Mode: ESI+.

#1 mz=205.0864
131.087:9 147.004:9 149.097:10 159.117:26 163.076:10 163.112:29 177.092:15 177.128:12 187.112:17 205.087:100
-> Tentative composition C12H13O3+. This scan alone may not settle the call. It comes off at 10.9 min.

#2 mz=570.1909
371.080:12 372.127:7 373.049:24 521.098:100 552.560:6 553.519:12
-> Tentative composition C28H32N3O8S+. This scan alone may not settle the call. Some main peaks are unassigned, so the spectrum may be mixed. It comes off at 11.0 min.

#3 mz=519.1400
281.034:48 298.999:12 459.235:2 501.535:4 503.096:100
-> Likely siloxane background ion. This scan alone may not settle the call. It comes off at 11.1 min.

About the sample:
Acquired on: LTQ Velos ETD
Method: lipidomics LC-MS/MS positive mode
Run type: blank
Title: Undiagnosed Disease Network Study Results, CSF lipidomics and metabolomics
